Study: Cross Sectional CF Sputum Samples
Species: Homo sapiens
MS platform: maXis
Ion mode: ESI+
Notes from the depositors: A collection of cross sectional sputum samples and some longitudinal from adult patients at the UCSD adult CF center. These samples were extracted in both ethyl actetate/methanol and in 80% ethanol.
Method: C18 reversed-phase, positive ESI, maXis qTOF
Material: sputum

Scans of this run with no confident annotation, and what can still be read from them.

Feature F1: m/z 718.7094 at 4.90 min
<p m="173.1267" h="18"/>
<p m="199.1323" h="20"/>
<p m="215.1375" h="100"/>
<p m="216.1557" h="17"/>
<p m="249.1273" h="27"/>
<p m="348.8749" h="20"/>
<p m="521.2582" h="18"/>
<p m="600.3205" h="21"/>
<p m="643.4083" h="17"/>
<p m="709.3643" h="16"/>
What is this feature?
Not annotated.

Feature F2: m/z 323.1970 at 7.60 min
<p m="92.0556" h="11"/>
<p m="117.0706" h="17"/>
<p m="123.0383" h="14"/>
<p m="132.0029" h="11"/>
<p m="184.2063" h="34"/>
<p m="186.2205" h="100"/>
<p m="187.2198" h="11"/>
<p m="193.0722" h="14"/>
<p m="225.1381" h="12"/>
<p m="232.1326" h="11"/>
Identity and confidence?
Losses from the precursor: C3H9NO2 to 232.1326. Small ions: 117.0706 C9H9+.

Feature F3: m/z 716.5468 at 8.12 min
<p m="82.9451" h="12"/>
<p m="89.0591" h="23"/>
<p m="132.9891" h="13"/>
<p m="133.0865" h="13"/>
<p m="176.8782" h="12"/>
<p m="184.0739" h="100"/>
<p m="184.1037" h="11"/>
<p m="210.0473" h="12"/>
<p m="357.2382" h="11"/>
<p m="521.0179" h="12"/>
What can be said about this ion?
Small ions: 133.0865 C6H13O3+, 89.0591 C4H9O2+.

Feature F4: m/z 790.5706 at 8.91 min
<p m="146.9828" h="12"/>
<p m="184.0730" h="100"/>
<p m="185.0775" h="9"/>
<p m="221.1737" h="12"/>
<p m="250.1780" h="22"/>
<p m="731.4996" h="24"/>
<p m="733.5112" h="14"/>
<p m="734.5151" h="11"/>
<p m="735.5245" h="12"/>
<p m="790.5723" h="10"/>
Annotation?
Tentative composition C46H81NO7P+. (p = 0.74).
Annotated peaks: 184.0730 C5H15NO4P+ | 221.1737 C11H25O4+ | 731.4996 C43H72O7P+ loss of C3H9N | 733.5112 C43H74O7P+ loss of C3H7N | 734.5151 C42H73NO7P+ loss of C4H8 | 735.5245 C42H74NO7P+•

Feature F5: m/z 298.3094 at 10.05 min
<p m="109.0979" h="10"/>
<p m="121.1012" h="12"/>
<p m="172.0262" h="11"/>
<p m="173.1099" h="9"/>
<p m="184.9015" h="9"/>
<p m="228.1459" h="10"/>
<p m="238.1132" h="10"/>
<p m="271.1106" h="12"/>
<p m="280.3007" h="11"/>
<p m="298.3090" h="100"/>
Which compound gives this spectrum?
Tentative composition C19H40NO+.

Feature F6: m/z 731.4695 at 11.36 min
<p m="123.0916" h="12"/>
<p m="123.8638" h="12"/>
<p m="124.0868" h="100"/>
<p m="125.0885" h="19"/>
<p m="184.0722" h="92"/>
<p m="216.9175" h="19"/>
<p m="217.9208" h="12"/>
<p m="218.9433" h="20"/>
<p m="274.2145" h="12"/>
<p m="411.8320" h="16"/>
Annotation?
Tentative composition C38H69NO10P+. What was isolated is the M+1 isotope of that ion.

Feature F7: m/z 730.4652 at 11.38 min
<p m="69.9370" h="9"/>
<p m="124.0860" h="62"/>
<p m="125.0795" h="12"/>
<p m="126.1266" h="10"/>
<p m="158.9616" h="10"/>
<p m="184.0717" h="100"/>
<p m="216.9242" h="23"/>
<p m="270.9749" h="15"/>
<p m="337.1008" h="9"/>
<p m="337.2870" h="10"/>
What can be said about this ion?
Tentatively the lipid PS 32:3 (C38H68NO10P, [M+H]+). (p = 0.64).
Annotated peaks: 126.1266 C8H16N+ | 184.0717 C9H12O4+•

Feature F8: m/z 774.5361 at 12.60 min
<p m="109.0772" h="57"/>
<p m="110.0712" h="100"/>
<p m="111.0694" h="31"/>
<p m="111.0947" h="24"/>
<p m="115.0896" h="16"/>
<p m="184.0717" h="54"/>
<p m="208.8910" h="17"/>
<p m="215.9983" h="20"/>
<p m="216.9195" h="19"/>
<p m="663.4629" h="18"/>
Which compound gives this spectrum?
No annotation.
